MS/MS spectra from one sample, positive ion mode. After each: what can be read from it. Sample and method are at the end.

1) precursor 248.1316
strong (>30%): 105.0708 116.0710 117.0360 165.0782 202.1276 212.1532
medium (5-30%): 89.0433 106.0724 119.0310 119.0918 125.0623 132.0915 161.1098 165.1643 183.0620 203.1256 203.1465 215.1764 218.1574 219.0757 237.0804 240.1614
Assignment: Best ion formula, uncertain: C14H18NO3+. A better scan would help confirm this. RT = 3.9 min

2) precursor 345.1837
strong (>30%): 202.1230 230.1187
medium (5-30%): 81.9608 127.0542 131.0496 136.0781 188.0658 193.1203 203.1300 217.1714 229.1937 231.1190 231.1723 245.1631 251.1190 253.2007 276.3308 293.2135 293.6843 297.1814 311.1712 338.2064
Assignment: C19H25N2O4+; most likely C19H24N2O4 as [M+H]+. No structure assigned. A better scan would help confirm this. Confidence 0.89. RT = 3.9 min.
Peaks:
127.0542 C10H7+
131.0496 C9H7O+
136.0781 C8H10NO+
193.1203 C7H17N2O4+ loss of C12H8
202.1230 C13H16NO+ loss of C6H9NO3
203.1300 C10H19O4+ loss of C9H6N2
217.1714 C14H21N2+ loss of C5H4O4
229.1937 C17H25+ loss of C2N2O4
230.1187 C14H16NO2+ loss of C5H9NO2
231.1190 C18H15+ loss of CH10N2O4
251.1190 C16H15N2O+ loss of C3H10O3

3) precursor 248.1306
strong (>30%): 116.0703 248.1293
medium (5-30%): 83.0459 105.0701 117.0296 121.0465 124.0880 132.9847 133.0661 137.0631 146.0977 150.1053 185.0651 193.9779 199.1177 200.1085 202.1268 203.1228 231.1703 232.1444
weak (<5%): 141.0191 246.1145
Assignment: C14H18NO3+; most likely C14H17NO3 as [M+H]+. No structure assigned. Likely class: Carboxylic acids and derivatives. Confidence 0.80. RT = 3.9 min.
Peaks:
105.0701 C8H9+ loss of C6H9NO3
116.0703 C5H10NO2+ loss of C9H8O
133.0661 C9H9O+ loss of C5H9NO2
146.0977 C10H12N+ loss of C4H6O3
200.1085 C13H14NO+ loss of CH4O2
248.1293 precursor

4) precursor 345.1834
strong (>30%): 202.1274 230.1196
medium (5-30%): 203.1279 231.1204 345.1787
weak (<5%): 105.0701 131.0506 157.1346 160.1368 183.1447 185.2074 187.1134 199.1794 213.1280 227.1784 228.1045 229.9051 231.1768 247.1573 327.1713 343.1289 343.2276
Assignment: C19H25N2O4+; most likely C19H24N2O4 as [M+H]+. No structure assigned. Confidence 0.71. RT = 3.9 min.
Possible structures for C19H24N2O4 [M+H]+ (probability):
CC(C)C(NC(=O)C=Cc1ccccc1)C(=O)N1CCCC1C(=O)O 0.16
O=C(O)C1CCCN1C(=O)C1CCCN1C(=O)CCc1ccccc1 (in silico) 0.07
none of these 0.77
Peaks:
105.0701 C8H9+
131.0506 C9H7O+
228.1045 C14H14NO2+ loss of C5H11NO2
230.1196 C14H16NO2+ loss of C5H9NO2
345.1787 precursor

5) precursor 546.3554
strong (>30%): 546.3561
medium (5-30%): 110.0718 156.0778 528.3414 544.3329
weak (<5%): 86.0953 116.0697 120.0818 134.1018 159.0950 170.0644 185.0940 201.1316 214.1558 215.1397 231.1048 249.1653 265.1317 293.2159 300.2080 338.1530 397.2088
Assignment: Tentatively CC(CCC(=O)O)C1CCC2C3C(O)CC4CC(NC(Cc5cnc[nH]5)C(=O)O)CCC4(C)C3CC(O)C12C (C30H47N3O6, [M+H]+). Likely class: Steroids and steroid derivatives. A better scan would help confirm this. Confidence 0.51. RT = 3.9 min.
Possible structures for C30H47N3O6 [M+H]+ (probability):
CC(CCC(=O)O)C1CCC2C3C(O)CC4CC(NC(Cc5cnc[nH]5)C(=O)O)CCC4(C)C3CC(O)C12C 0.51
His-CA, CC(CCC(=O)NC(Cc1cnc[nH]1)C(=O)O)C1CCC2C3C(O)CC4CC(O)CCC4(C)C3CC(O)C12C 0.03
none of these 0.46
Peaks:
86.0953 C5H12N+
110.0718 C5H8N3+
116.0697 C5H10NO2+
120.0818 C8H10N+
156.0778 C6H10N3O2+
185.0940 C8H13N2O3+
214.1558 C10H20N3O2+
215.1397 C10H19N2O3+
231.1048 C14H15O3+
249.1653 C19H21+
300.2080 C18H26N3O+
528.3414 C30H46N3O5+ loss of H2O
546.3561 precursor

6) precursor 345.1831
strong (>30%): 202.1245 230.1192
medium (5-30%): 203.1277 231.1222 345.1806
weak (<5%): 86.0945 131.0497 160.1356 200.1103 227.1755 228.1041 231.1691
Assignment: C19H25N2O4+; most likely C19H24N2O4 as [M+H]+. No structure assigned. Confidence 0.74. RT = 4.0 min.
Possible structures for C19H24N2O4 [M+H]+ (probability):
CC(C)C(NC(=O)C=Cc1ccccc1)C(=O)N1CCCC1C(=O)O 0.16
O=C(O)C1CCCN1C(=O)C1CCCN1C(=O)CCc1ccccc1 (in silico) 0.07
none of these 0.77
Peaks:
202.1245 C13H16NO+ loss of C6H9NO3
230.1192 C14H16NO2+ loss of C5H9NO2
345.1806 precursor

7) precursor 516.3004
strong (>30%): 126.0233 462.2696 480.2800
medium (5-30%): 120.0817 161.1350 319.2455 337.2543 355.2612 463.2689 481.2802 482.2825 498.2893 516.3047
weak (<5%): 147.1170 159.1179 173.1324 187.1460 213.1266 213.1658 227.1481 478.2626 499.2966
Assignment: Tentatively taurohyocholic acid, CC(CCC(=O)NCCS(=O)(=O)O)C1CCC2C3C(O)C(O)C4CC(O)CCC4(C)C3CCC12C (C26H45NO7S, [M+H]+). Likely class: Steroids and steroid derivatives. Confidence 0.55. RT = 4.0 min.
Possible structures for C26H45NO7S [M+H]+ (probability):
taurohyocholic acid, CC(CCC(=O)NCCS(=O)(=O)O)C1CCC2C3C(O)C(O)C4CC(O)CCC4(C)C3CCC12C 0.55
CC(CCC(=O)NCCS(=O)(=O)O)C1CCC2C3CC(O)C4CC(O)CCC4(C)C3CC(O)C12C 0.07
CC(CCC(=O)NCCS(=O)(=O)O)C1CCC2C3(O)CCC4CC(O)CCC4(C)C3CC(O)C12C 0.05
none of these 0.33
Peaks:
120.0817 C8H10N+
126.0233 C2H8NO3S+
147.1170 C11H15+
159.1179 C12H15+
173.1324 C13H17+
213.1266 C15H17O+
227.1481 C13H23OS+
355.2612 C24H35O2+ loss of C2H11NO5S
462.2696 C26H40NO4S+ loss of 3 H2O
480.2800 C26H42NO5S+ loss of 2 H2O
498.2893 C26H44NO6S+ loss of H2O
516.3047 precursor

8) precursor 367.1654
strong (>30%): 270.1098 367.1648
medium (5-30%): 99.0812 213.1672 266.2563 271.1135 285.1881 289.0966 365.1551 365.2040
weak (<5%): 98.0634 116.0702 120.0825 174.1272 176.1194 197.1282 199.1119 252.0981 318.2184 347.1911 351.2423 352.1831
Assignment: Best ion formula, uncertain: C19H24N2NaO4+. A better scan would help confirm this. Confidence 0.72. RT = 4.0 min.
Peaks:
99.0812 C6H11O+
116.0702 C5H10NO2+
120.0825 C8H10N+
213.1672 C16H21+ loss of C3H3N2NaO4
252.0981 C14H15NNaO2+ loss of C5H9NO2
270.1098 C14H17NNaO3+ loss of C5H7NO
367.1648 precursor

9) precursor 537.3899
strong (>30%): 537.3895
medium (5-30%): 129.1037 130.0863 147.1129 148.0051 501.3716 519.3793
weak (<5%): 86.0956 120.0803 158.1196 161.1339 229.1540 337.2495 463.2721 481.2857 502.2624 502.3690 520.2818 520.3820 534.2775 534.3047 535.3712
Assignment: C30H53N2O6+; most likely C30H52N2O6 as [M+H]+. No structure assigned. Likely class: Steroids and steroid derivatives. A better scan would help confirm this. Confidence 0.88. RT = 4.0 min.
Peaks:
86.0956 C5H12N+
120.0803 C8H10N+
129.1037 C6H13N2O+
130.0863 C6H12NO2+
147.1129 C6H15N2O2+
158.1196 C8H16NO2+
161.1339 C12H17+
229.1540 C11H21N2O3+
337.2495 C19H33N2O3+
501.3716 C30H49N2O4+ loss of 2 H2O
519.3793 C30H51N2O5+ loss of H2O
537.3895 precursor

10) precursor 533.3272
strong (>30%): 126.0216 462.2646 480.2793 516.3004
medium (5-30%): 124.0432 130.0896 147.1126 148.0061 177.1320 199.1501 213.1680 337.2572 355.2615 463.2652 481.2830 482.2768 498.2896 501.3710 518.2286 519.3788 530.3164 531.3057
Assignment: C26H49N2O7S+; most likely C26H45NO7S as [M+NH4]+. No structure assigned. Likely class: Steroids and steroid derivatives. Confidence 0.96. RT = 4.1 min.
Possible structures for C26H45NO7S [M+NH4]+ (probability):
taurohyocholic acid, CC(CCC(=O)NCCS(=O)(=O)O)C1CCC2C3C(O)C(O)C4CC(O)CCC4(C)C3CCC12C 0.08
CC(CCC(=O)NCCS(=O)(=O)O)C1CCC2C3(O)CCC4CC(O)CCC4(C)C3CC(O)C12C 0.03
none of these 0.89
Peaks:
124.0432 C3H10NO2S+
126.0216 C2H8NO3S+
147.1126 C6H15N2O2+
148.0061 C4H6NO3S+
177.1320 C9H21OS+
199.1501 C15H19+
213.1680 C13H25S+
462.2646 C26H40NO4S+ loss of H9NO3
480.2793 C26H42NO5S+ loss of 2 H2O + NH3
498.2896 C26H44NO6S+ loss of H2O + NH3
516.3004 C26H46NO7S+ loss of NH3

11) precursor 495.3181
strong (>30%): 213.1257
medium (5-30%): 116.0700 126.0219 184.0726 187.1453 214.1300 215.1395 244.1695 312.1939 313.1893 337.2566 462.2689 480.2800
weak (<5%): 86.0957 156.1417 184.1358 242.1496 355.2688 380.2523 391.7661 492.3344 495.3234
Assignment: Best ion formula, uncertain: C25H43N4O6+. Confidence 0.67. RT = 4.1 min.
Peaks:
86.0957 C5H12N+
184.0726 C7H10N3O3+
184.1358 C10H18NO2+
187.1453 C9H19N2O2+
213.1257 C10H17N2O3+
215.1395 C10H19N2O3+
312.1939 C15H26N3O4+ loss of C10H17NO2
313.1893 C14H25N4O4+ loss of C11H18O2
495.3234 precursor

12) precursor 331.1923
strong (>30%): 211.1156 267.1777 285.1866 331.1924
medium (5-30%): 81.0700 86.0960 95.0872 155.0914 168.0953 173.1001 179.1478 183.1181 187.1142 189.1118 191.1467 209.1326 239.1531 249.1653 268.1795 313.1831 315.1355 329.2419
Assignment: C20H27O4+; most likely C20H26O4 as [M+H]+. No structure assigned. Confidence 0.80. RT = 4.1 min.
Peaks:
81.0700 C6H9+
95.0872 C7H11+
183.1181 C14H15+ loss of C6H12O4
187.1142 C13H15O+ loss of C7H12O3
189.1118 C9H17O4+ loss of C11H10
209.1326 C16H17+ loss of C4H10O4
249.1653 C19H21+ loss of CH6O4
267.1777 C19H23O+ loss of CH2O2 + H2O
285.1866 C19H25O2+ loss of CH2O2
313.1831 C20H25O3+ loss of H2O
331.1924 precursor

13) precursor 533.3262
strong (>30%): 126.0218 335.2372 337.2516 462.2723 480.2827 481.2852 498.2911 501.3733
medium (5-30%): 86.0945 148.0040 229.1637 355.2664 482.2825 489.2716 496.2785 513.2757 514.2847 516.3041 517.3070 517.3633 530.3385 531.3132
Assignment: [M+NH4]+ of C26H45NO7S; a weak lead is Taurocholic acid, CC(CCC(=O)NCCS(=O)(=O)O)C1CCC2C3C(O)CC4CC(O)CCC4(C)C3CC(O)C12C or something close to it. Likely class: Steroids and steroid derivatives. Confidence 0.58. RT = 4.1 min.
Peaks:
126.0218 C2H8NO3S+
229.1637 C13H25OS+
462.2723 C26H40NO4S+ loss of H9NO3
480.2827 C26H42NO5S+ loss of 2 H2O + NH3
498.2911 C26H44NO6S+ loss of H2O + NH3
516.3041 C26H46NO7S+ loss of NH3

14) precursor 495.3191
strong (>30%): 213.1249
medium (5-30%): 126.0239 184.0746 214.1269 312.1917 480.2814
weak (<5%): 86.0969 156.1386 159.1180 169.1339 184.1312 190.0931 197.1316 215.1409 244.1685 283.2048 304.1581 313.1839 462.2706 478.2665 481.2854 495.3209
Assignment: Best ion formula, uncertain: C25H43N4O6+. Confidence 0.67. RT = 4.1 min.
Peaks:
213.1249 C10H17N2O3+
312.1917 C15H26N3O4+ loss of C10H17NO2
495.3209 precursor

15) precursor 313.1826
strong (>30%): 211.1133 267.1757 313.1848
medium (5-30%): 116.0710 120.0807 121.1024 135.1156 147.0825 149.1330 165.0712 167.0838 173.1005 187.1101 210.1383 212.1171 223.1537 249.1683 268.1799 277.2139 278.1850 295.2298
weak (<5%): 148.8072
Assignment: C20H25O3+; most likely C20H24O3 as [M+H]+. No structure assigned. Confidence 0.74. RT = 4.1 min.
Peaks:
121.1024 C9H13+ loss of C11H12O3
147.0825 C10H11O+ loss of C10H14O2
149.1330 C11H17+ loss of C9H8O3
165.0712 C13H9+ loss of C7H16O3
211.1133 C15H15O+ loss of C5H10O2
267.1757 C19H23O+ loss of CH2O2
313.1848 precursor

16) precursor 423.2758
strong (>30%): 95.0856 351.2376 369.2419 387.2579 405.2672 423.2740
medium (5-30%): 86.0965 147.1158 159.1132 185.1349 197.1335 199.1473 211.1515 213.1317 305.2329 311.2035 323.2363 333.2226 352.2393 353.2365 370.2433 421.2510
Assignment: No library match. Candidate ion formulas, none certain: C25H35N4O2+ (88% of fragment height). Precursor loses H2O to 405.2672, 2 H2O to 387.2579, 3 H2O to 369.2419. Low-mass fragments fit 86.0965 C5H12N+. RT = 4.1 min

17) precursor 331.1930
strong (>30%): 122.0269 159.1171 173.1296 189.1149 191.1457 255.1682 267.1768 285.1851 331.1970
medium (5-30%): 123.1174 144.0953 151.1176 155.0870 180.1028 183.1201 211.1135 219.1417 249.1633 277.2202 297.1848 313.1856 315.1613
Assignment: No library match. No confident formula. Precursor loses H2O to 313.1856, CH2O2 + H2O to 267.1768. RT = 4.2 min

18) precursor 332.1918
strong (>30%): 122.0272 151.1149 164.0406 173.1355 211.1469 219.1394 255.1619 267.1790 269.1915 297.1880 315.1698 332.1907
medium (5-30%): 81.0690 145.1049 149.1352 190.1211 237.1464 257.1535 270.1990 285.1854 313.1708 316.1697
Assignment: Best ion formula, uncertain: C20H27O4+. What was isolated is the M+1 isotope of that ion. Confidence 0.68. RT = 4.2 min

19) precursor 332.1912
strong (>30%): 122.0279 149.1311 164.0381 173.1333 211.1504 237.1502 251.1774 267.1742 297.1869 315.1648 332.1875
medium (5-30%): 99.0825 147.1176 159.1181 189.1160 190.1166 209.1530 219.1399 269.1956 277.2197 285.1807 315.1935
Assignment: Best ion formula, uncertain: C16H30NO4S+. A better scan would help confirm this. Confidence 0.87. RT = 4.2 min.
Peaks:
99.0825 C6H11O+
147.1176 C11H15+ loss of C5H15NO4S
159.1181 C12H15+ loss of C4H15NO4S
164.0381 C5H10NO3S+ loss of C11H20O
173.1333 C13H17+ loss of C3H13NO4S
209.1530 C13H21O2+ loss of C3H9NO2S
211.1504 C13H23S+ loss of C3H7NO4
219.1399 C14H19O2+ loss of C2H11NO2S
237.1502 C14H21O3+ loss of C2H9NOS
315.1648 C16H27O4S+ loss of NH3
332.1875 precursor

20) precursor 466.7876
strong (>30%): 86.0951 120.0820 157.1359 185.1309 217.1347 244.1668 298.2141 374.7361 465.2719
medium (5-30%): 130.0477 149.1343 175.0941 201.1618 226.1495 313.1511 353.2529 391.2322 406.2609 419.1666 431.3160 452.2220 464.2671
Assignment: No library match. No confident formula. Low-mass fragments fit 149.1343 C11H17+, 86.0951 C5H12N+. RT = 4.2 min

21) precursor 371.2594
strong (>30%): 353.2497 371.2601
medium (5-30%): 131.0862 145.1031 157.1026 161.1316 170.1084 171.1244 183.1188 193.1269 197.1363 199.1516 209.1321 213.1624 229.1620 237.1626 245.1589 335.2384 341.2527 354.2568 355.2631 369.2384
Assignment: C24H35O3+; most likely C24H38O5 as [M+H-2H2O]+. No structure assigned. Likely class: Steroids and steroid derivatives. Confidence 0.84. RT = 4.3 min.
Peaks:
131.0862 C10H11+
145.1031 C11H13+
157.1026 C12H13+
161.1316 C12H17+
183.1188 C14H15+ loss of C10H20O3
199.1516 C15H19+ loss of C9H16O3
209.1321 C16H17+ loss of C8H18O3
229.1620 C16H21O+ loss of C8H14O2
237.1626 C18H21+ loss of C6H14O3
335.2384 C24H31O+ loss of 2 H2O
341.2527 C23H33O2+ loss of CH2O
353.2497 C24H33O2+ loss of H2O
371.2601 precursor

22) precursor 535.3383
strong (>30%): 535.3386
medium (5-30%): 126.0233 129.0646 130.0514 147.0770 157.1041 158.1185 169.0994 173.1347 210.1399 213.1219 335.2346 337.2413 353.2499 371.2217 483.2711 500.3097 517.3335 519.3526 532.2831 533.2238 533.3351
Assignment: Best ion formula, uncertain: C29H47N2O7+. Confidence 0.57. RT = 4.4 min.
Peaks:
130.0514 C5H8NO3+
147.0770 C5H11N2O3+
158.1185 C8H16NO2+
169.0994 C8H13N2O2+
173.1347 C13H17+
335.2346 C19H31N2O3+
353.2499 C24H33O2+ loss of C5H14N2O5
517.3335 C29H45N2O6+ loss of H2O

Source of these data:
Organism or sample type: Mus musculus
Acquired on: maXis
Preparation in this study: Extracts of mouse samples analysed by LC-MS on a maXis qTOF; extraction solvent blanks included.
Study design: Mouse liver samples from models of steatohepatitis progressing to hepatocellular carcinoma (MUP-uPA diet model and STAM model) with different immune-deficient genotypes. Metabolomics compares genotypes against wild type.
Genotype: Rag1 knockout
Model: MUP-uPA
Title: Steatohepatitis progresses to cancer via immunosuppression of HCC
Tags: HCC, NAFLD, NASH
